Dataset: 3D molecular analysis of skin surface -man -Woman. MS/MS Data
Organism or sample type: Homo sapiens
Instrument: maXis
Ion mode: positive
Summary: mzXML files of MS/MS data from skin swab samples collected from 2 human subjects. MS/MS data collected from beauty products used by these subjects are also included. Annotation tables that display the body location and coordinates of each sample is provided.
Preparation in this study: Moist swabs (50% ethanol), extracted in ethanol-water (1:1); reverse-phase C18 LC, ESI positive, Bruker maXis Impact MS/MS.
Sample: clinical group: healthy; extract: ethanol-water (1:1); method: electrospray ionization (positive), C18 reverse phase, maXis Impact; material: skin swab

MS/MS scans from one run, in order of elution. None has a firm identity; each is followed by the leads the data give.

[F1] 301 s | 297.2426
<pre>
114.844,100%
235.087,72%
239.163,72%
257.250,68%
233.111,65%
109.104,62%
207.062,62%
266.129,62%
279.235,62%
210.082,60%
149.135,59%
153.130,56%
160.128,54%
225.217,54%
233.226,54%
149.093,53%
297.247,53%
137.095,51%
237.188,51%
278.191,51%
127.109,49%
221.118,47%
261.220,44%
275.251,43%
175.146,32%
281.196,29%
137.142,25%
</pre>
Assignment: Best ion formula, uncertain: C18H33O3+. Much of the strong signal is not assigned to this ion.

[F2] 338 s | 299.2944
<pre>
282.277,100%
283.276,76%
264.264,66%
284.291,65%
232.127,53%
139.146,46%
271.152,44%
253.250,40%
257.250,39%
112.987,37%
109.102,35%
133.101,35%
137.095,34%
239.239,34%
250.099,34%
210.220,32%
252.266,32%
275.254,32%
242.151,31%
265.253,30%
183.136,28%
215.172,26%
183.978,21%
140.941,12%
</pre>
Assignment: Best ion formula, uncertain: C19H39O2+. Much of the strong signal is not assigned to this ion.

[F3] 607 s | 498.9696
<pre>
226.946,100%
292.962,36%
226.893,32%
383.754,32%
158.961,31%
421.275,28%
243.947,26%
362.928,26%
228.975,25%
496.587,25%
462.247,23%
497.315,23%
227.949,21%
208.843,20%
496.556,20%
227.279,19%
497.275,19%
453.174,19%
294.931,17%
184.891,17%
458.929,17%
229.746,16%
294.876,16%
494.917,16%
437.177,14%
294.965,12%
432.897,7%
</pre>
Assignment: Reads as inorganic or metal-containing ion. Confidence 0.65.
